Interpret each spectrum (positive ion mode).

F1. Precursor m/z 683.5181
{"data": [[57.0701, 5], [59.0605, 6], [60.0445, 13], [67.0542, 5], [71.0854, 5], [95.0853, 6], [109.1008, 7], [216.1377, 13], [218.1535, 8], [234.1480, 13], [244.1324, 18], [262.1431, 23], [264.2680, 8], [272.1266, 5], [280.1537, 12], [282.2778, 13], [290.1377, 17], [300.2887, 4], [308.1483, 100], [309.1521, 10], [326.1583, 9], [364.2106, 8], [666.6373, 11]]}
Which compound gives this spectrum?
Ion formula probably C38H71N2O8+. Elutes at 585 s.
Peak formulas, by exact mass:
- m/z 57.0701 C4H9+
- m/z 59.0605 C2H7N2+
- m/z 60.0445 C2H6NO+
- m/z 67.0542 C5H7+
- m/z 71.0854 C5H11+
- m/z 95.0853 C7H11+
- m/z 109.1008 C8H13+
- m/z 216.1377 C14H18NO+
- m/z 218.1535 C14H20NO+
- m/z 234.1480 C14H20NO2+
- m/z 244.1324 C15H18NO2+
- m/z 262.1431 C15H20NO3+
- m/z 264.2680 C18H34N+
- m/z 272.1266 C16H18NO3+
- m/z 280.1537 C15H22NO4+
- m/z 282.2778 C18H36NO+
- m/z 290.1377 C16H20NO4+
- m/z 300.2887 C18H38NO2+
- m/z 308.1483 C16H22NO5+
- m/z 326.1583 C16H24NO6+
- m/z 364.2106 C20H30NO5+

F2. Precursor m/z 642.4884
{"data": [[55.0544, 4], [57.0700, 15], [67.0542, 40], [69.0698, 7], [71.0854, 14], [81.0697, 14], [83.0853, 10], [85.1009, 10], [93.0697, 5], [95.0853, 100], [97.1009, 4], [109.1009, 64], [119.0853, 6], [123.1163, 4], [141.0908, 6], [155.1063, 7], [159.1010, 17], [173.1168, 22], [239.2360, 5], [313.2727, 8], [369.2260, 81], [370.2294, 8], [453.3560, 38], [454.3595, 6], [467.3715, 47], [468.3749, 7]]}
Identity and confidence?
Fragments with one fitting formula: 173.1168 C9H17O3+, 159.1010 C8H15O3+, 155.1063 C9H15O2+, 141.0908 C8H13O2+, 119.0853 C9H11+, 109.1009 C8H13+, 95.0853 C7H11+, 85.1009 C6H13+, 83.0853 C6H11+, 81.0697 C6H9+, 71.0854 C5H11+, 69.0698 C5H9+, 67.0542 C5H7+, 57.0700 C4H9+. Formula: undetermined. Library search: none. Elutes at 586 s.

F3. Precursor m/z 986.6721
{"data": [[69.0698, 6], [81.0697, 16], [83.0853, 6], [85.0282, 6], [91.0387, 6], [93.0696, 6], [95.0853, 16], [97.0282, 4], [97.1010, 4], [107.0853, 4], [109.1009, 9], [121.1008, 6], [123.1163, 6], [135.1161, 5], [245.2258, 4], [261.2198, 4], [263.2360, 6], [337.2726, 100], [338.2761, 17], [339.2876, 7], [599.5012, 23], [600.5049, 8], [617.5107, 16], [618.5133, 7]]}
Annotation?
Fragments with one fitting formula: 123.1163 C9H15+, 121.1008 C9H13+, 109.1009 C8H13+, 95.0853 C7H11+, 93.0696 C7H9+, 91.0387 C3H7O3+, 85.0282 C4H5O2+, 83.0853 C6H11+, 81.0697 C6H9+, 69.0698 C5H9+. Formula: undetermined. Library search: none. Elutes at 586 s.

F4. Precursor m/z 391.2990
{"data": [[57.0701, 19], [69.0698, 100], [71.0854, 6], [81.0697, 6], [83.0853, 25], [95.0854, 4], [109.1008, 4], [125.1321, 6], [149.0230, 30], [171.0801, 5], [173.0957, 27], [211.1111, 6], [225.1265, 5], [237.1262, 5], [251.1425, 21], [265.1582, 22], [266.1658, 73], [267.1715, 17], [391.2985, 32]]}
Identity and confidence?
Ion formula probably C28H39O+. This ion alone may not settle the call. Elutes at 587 s.
Peak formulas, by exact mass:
- m/z 57.0701 C4H9+
- m/z 69.0698 C5H9+
- m/z 71.0854 C5H11+
- m/z 81.0697 C6H9+
- m/z 83.0853 C6H11+
- m/z 95.0854 C7H11+
- m/z 109.1008 C8H13+
- m/z 125.1321 C9H17+
- m/z 171.0801 C12H11O+
- m/z 173.0957 C12H13O+
- m/z 211.1111 C15H15O+
- m/z 225.1265 C16H17O+
- m/z 237.1262 C17H17O+
- m/z 251.1425 C18H19O+
- m/z 265.1582 C19H21O+
- m/z 266.1658 C19H22O+•
- m/z 391.2985 C28H39O+ precursor

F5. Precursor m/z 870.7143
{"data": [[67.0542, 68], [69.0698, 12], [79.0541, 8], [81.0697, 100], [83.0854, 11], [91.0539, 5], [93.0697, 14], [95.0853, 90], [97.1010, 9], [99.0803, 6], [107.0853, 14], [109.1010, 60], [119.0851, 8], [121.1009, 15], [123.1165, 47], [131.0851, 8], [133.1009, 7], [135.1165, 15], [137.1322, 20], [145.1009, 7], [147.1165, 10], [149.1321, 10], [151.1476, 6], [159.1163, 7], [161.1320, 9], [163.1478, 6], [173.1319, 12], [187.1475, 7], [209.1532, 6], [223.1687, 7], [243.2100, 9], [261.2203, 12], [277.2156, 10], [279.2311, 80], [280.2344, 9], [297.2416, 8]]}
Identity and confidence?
Fragments with one fitting formula: 173.1319 C13H17+, 163.1478 C12H19+, 161.1320 C12H17+, 159.1163 C12H15+, 151.1476 C11H19+, 149.1321 C11H17+, 147.1165 C11H15+, 145.1009 C11H13+, 137.1322 C10H17+, 135.1165 C10H15+, 133.1009 C10H13+, 131.0851 C10H11+, 123.1165 C9H15+, 121.1009 C9H13+, 119.0851 C9H11+, 109.1010 C8H13+, 107.0853 C8H11+, 99.0803 C6H11O+, 97.1010 C7H13+, 95.0853 C7H11+, 93.0697 C7H9+, 91.0539 C7H7+, 83.0854 C6H11+, 81.0697 C6H9+, 79.0541 C6H7+, 69.0698 C5H9+, 67.0542 C5H7+. Formula: undetermined. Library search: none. Elutes at 587 s.

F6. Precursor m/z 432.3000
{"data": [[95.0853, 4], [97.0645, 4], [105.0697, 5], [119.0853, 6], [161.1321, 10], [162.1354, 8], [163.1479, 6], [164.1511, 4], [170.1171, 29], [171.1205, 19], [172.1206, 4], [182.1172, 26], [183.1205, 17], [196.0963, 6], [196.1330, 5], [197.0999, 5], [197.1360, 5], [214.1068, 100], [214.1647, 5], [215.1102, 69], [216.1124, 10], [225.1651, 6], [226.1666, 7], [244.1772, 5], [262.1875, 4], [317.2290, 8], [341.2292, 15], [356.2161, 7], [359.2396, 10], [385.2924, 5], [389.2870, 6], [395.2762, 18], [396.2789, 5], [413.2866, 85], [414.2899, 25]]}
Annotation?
Fragments with one fitting formula: 170.1171 C9H16NO2+, 163.1479 C12H19+, 161.1321 C12H17+, 119.0853 C9H11+. Formula: undetermined. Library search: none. Elutes at 587 s.

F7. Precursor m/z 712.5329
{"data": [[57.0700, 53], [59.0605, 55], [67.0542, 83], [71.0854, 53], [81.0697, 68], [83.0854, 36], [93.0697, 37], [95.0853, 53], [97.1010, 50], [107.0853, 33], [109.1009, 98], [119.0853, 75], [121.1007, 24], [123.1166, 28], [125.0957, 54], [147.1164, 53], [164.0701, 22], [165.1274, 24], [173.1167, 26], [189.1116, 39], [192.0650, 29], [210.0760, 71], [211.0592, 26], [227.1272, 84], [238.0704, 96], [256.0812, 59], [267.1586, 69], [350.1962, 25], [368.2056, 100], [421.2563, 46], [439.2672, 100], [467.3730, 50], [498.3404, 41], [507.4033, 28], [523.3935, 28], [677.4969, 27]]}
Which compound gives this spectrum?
Ion formula probably C40H74NO9+. A better scan would help confirm this. Elutes at 587 s.
Peak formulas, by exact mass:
- m/z 57.0700 C4H9+
- m/z 67.0542 C5H7+
- m/z 71.0854 C5H11+
- m/z 81.0697 C6H9+
- m/z 83.0854 C6H11+
- m/z 93.0697 C7H9+
- m/z 95.0853 C7H11+
- m/z 97.1010 C7H13+
- m/z 107.0853 C8H11+
- m/z 109.1009 C8H13+
- m/z 119.0853 C9H11+
- m/z 121.1007 C9H13+
- m/z 123.1166 C9H15+
- m/z 125.0957 C8H13O+
- m/z 147.1164 C11H15+
- m/z 164.0701 C9H10NO2+
- m/z 165.1274 C11H17O+
- m/z 173.1167 C9H17O3+
- m/z 189.1116 C9H17O4+
- m/z 192.0650 C10H10NO3+
- m/z 210.0760 C10H12NO4+
- m/z 211.0592 C10H11O5+
- m/z 227.1272 C12H19O4+
- m/z 238.0704 C11H12NO5+
- m/z 256.0812 C11H14NO6+
- m/z 267.1586 C15H23O4+
- m/z 350.1962 C19H28NO5+
- m/z 368.2056 C19H30NO6+
- m/z 439.2672 C24H39O7+
- m/z 467.3730 C28H51O5+
- m/z 498.3404 C27H48NO7+
- m/z 507.4033 C31H55O5+
- m/z 677.4969 C40H69O8+ (loss of H2O + NH3)

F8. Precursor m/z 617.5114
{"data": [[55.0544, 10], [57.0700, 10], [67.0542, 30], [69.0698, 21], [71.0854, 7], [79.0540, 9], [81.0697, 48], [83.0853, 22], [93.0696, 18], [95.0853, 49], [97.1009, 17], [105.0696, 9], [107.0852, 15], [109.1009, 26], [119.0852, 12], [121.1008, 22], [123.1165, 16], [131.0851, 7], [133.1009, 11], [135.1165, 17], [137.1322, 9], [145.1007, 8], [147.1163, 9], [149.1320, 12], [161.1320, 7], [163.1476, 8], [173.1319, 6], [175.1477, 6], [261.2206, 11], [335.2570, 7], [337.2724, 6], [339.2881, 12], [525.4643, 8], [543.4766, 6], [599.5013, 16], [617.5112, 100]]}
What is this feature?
Ion formula probably C39H69O5+. Elutes at 587 s.
Peak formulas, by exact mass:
- m/z 55.0544 C4H7+
- m/z 57.0700 C4H9+
- m/z 67.0542 C5H7+
- m/z 69.0698 C5H9+
- m/z 71.0854 C5H11+
- m/z 79.0540 C6H7+
- m/z 81.0697 C6H9+
- m/z 83.0853 C6H11+
- m/z 93.0696 C7H9+
- m/z 95.0853 C7H11+
- m/z 97.1009 C7H13+
- m/z 105.0696 C8H9+
- m/z 107.0852 C8H11+
- m/z 109.1009 C8H13+
- m/z 119.0852 C9H11+
- m/z 121.1008 C9H13+
- m/z 123.1165 C9H15+
- m/z 131.0851 C10H11+
- m/z 133.1009 C10H13+
- m/z 135.1165 C10H15+
- m/z 137.1322 C10H17+
- m/z 145.1007 C11H13+
- m/z 147.1163 C11H15+
- m/z 149.1320 C11H17+
- m/z 161.1320 C12H17+
- m/z 163.1476 C12H19+
- m/z 173.1319 C13H17+
- m/z 175.1477 C13H19+
- m/z 261.2206 C18H29O+
- m/z 335.2570 C21H35O3+
- m/z 337.2724 C21H37O3+
- m/z 339.2881 C21H39O3+
- m/z 525.4643 C36H61O2+ (loss of C3H8O3)
- m/z 543.4766 C36H63O3+ (loss of C3H6O2)
- m/z 599.5013 C39H67O4+ (loss of H2O)
- m/z 617.5112 C39H69O5+ precursor

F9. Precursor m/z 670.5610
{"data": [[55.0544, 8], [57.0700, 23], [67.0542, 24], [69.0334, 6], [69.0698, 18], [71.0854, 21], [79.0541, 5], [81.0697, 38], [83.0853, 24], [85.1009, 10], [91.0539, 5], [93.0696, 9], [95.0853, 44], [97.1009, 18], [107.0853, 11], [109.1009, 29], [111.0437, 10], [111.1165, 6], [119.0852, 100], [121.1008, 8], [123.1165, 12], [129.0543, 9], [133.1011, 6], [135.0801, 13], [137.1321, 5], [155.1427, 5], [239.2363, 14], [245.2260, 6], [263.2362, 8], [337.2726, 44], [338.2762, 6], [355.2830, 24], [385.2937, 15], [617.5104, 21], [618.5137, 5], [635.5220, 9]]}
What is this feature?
Likely formula C39H72O7 ([M+NH4]+, ion C39H76NO7+). Elutes at 588 s.
Peak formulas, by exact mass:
- m/z 55.0544 C4H7+
- m/z 57.0700 C4H9+
- m/z 67.0542 C5H7+
- m/z 69.0334 C4H5O+
- m/z 69.0698 C5H9+
- m/z 71.0854 C5H11+
- m/z 79.0541 C6H7+
- m/z 81.0697 C6H9+
- m/z 83.0853 C6H11+
- m/z 85.1009 C6H13+
- m/z 91.0539 C7H7+
- m/z 93.0696 C7H9+
- m/z 95.0853 C7H11+
- m/z 97.1009 C7H13+
- m/z 107.0853 C8H11+
- m/z 109.1009 C8H13+
- m/z 111.0437 C6H7O2+
- m/z 111.1165 C8H15+
- m/z 119.0852 C9H11+
- m/z 121.1008 C9H13+
- m/z 123.1165 C9H15+
- m/z 129.0543 C6H9O3+
- m/z 133.1011 C10H13+
- m/z 135.0801 C9H11O+
- m/z 137.1321 C10H17+
- m/z 155.1427 C10H19O+
- m/z 239.2363 C16H31O+
- m/z 245.2260 C18H29+
- m/z 263.2362 C18H31O+
- m/z 337.2726 C21H37O3+
- m/z 355.2830 C21H39O4+
- m/z 385.2937 C22H41O5+
- m/z 617.5104 C39H69O5+ (loss of 2 H2O + NH3)
- m/z 635.5220 C39H71O6+ (loss of H2O + NH3)

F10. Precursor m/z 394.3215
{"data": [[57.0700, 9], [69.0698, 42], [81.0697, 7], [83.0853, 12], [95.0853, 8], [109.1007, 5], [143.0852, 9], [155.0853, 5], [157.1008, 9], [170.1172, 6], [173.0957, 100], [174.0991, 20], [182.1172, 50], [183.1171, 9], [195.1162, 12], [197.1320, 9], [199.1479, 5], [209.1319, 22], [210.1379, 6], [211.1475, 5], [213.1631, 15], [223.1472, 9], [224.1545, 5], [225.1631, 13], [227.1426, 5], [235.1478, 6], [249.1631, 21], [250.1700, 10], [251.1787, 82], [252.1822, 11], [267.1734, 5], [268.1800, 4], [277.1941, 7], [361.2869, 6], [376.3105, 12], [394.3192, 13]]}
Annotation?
Mass differences fit H2O to 376.3105. Fragments with one fitting formula: 170.1172 C9H16NO2+, 157.1008 C12H13+, 155.0853 C12H11+, 143.0852 C11H11+, 95.0853 C7H11+, 83.0853 C6H11+, 81.0697 C6H9+, 69.0698 C5H9+, 57.0700 C4H9+. Formula: undetermined. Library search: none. Elutes at 588 s.

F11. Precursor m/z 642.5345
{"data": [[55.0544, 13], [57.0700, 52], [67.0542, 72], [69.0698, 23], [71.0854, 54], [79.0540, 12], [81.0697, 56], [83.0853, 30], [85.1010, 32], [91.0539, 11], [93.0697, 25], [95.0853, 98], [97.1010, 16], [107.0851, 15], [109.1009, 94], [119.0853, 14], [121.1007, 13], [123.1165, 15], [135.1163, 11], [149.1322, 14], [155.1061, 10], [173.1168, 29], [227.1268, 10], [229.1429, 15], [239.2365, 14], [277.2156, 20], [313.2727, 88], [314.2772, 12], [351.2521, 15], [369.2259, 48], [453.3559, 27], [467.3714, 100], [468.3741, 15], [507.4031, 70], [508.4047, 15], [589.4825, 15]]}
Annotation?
Fragments with one fitting formula: 173.1168 C9H17O3+, 155.1061 C9H15O2+, 149.1322 C11H17+, 135.1163 C10H15+, 123.1165 C9H15+, 121.1007 C9H13+, 119.0853 C9H11+, 109.1009 C8H13+, 107.0851 C8H11+, 97.1010 C7H13+, 95.0853 C7H11+, 93.0697 C7H9+, 91.0539 C7H7+, 85.1010 C6H13+, 83.0853 C6H11+, 81.0697 C6H9+, 79.0540 C6H7+, 71.0854 C5H11+, 69.0698 C5H9+, 67.0542 C5H7+, 57.0700 C4H9+, 55.0544 C4H7+. Formula: undetermined. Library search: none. Elutes at 588 s.

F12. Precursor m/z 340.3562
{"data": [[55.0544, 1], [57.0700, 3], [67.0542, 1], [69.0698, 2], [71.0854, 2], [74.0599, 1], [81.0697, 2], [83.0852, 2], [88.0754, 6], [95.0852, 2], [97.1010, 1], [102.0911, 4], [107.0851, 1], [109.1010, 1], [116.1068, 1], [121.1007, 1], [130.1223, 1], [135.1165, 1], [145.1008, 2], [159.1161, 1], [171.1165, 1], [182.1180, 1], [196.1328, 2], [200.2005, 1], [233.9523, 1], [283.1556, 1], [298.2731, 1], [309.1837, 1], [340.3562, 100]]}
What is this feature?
Tentatively Docosanamide, CCCCCCCCCCCCCCCCCCCCCC(N)=O or a related isomer (C22H45NO, [M+H]+). Likely class: Fatty Acyls. Elutes at 589 s.
Possible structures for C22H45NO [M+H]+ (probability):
- Docosanamide, CCCCCCCCCCCCCCCCCCCCCC(N)=O: 0.39
- other: 0.61
Peak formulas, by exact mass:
- m/z 55.0544 C4H7+
- m/z 57.0700 C4H9+
- m/z 67.0542 C5H7+
- m/z 69.0698 C5H9+
- m/z 71.0854 C5H11+
- m/z 74.0599 C3H8NO+
- m/z 81.0697 C6H9+
- m/z 83.0852 C6H11+
- m/z 88.0754 C4H10NO+
- m/z 95.0852 C7H11+
- m/z 97.1010 C7H13+
- m/z 102.0911 C5H12NO+
- m/z 107.0851 C8H11+
- m/z 109.1010 C8H13+
- m/z 116.1068 C6H14NO+
- m/z 121.1007 C9H13+
- m/z 130.1223 C7H16NO+
- m/z 135.1165 C10H15+
- m/z 200.2005 C12H26NO+
- m/z 340.3562 C22H46NO+ precursor

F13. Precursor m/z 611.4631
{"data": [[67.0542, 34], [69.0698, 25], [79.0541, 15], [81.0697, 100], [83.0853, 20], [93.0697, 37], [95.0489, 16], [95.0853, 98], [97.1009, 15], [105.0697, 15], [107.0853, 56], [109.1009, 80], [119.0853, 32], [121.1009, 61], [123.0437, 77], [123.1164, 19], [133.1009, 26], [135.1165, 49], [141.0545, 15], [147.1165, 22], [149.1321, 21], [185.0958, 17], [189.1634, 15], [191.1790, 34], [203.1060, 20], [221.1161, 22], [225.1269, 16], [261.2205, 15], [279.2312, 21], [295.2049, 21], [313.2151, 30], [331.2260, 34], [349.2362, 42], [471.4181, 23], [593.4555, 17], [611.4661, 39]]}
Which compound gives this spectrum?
Ion formula probably C39H63O5+. This ion alone may not settle the call. Elutes at 590 s.
Peak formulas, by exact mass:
- m/z 67.0542 C5H7+
- m/z 69.0698 C5H9+
- m/z 79.0541 C6H7+
- m/z 81.0697 C6H9+
- m/z 83.0853 C6H11+
- m/z 93.0697 C7H9+
- m/z 95.0489 C6H7O+
- m/z 95.0853 C7H11+
- m/z 97.1009 C7H13+
- m/z 105.0697 C8H9+
- m/z 107.0853 C8H11+
- m/z 109.1009 C8H13+
- m/z 119.0853 C9H11+
- m/z 121.1009 C9H13+
- m/z 123.0437 C7H7O2+
- m/z 123.1164 C9H15+
- m/z 133.1009 C10H13+
- m/z 135.1165 C10H15+
- m/z 141.0545 C7H9O3+
- m/z 147.1165 C11H15+
- m/z 149.1321 C11H17+
- m/z 185.0958 C13H13O+
- m/z 189.1634 C14H21+
- m/z 191.1790 C14H23+
- m/z 203.1060 C13H15O2+
- m/z 221.1161 C13H17O3+
- m/z 225.1269 C16H17O+
- m/z 261.2205 C18H29O+
- m/z 279.2312 C18H31O2+
- m/z 295.2049 C21H27O+
- m/z 313.2151 C21H29O2+
- m/z 331.2260 C21H31O3+
- m/z 349.2362 C21H33O4+
- m/z 471.4181 C32H55O2+
- m/z 593.4555 C39H61O4+ (loss of H2O)
- m/z 611.4661 C39H63O5+ precursor

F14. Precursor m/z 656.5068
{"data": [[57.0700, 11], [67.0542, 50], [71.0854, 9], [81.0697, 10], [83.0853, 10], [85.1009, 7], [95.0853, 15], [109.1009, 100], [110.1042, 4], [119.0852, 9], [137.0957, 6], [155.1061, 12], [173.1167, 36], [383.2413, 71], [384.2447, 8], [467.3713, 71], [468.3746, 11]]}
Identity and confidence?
Likely formula C37H66O8 ([M+NH4]+, ion C37H70NO8+). Elutes at 590 s.
Peak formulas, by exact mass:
- m/z 57.0700 C4H9+
- m/z 67.0542 C5H7+
- m/z 71.0854 C5H11+
- m/z 81.0697 C6H9+
- m/z 83.0853 C6H11+
- m/z 85.1009 C6H13+
- m/z 95.0853 C7H11+
- m/z 109.1009 C8H13+
- m/z 119.0852 C9H11+
- m/z 137.0957 C9H13O+
- m/z 155.1061 C9H15O2+
- m/z 173.1167 C9H17O3+
- m/z 383.2413 C21H35O6+
- m/z 467.3713 C28H51O5+

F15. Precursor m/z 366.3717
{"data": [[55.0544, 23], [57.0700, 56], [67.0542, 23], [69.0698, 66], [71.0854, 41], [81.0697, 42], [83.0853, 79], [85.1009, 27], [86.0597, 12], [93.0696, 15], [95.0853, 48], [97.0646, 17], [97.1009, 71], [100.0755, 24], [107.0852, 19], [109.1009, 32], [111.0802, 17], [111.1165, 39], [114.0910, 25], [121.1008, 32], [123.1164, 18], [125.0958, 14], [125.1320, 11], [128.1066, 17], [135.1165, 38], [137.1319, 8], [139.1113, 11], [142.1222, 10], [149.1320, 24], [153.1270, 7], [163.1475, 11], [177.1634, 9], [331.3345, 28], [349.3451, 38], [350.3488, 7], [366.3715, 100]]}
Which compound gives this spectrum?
Likely formula C24H47NO ([M+H]+, ion C24H48NO+). Elutes at 590 s.
Peak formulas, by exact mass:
- m/z 55.0544 C4H7+
- m/z 57.0700 C4H9+
- m/z 67.0542 C5H7+
- m/z 69.0698 C5H9+
- m/z 71.0854 C5H11+
- m/z 81.0697 C6H9+
- m/z 83.0853 C6H11+
- m/z 85.1009 C6H13+
- m/z 86.0597 C4H8NO+
- m/z 93.0696 C7H9+
- m/z 95.0853 C7H11+
- m/z 97.0646 C6H9O+
- m/z 97.1009 C7H13+
- m/z 100.0755 C5H10NO+
- m/z 107.0852 C8H11+
- m/z 109.1009 C8H13+
- m/z 111.0802 C7H11O+
- m/z 111.1165 C8H15+
- m/z 114.0910 C6H12NO+
- m/z 121.1008 C9H13+
- m/z 123.1164 C9H15+
- m/z 125.0958 C8H13O+
- m/z 125.1320 C9H17+
- m/z 128.1066 C7H14NO+
- m/z 135.1165 C10H15+
- m/z 137.1319 C10H17+
- m/z 139.1113 C9H15O+
- m/z 142.1222 C8H16NO+
- m/z 149.1320 C11H17+
- m/z 153.1270 C10H17O+
- m/z 163.1475 C12H19+
- m/z 177.1634 C13H21+
- m/z 331.3345 C24H43+ (loss of H2O + NH3)
- m/z 349.3451 C24H45O+ (loss of NH3)
- m/z 366.3715 C24H48NO+ precursor

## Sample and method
Organism: Alternaria
MS platform: Q Exactive
Method: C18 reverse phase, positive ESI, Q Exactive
Time: 3 weeks
Extract: ethyl acetate
Material: fungal culture extract
Project: Chemical and Genetic Fungal Diversity
Accession: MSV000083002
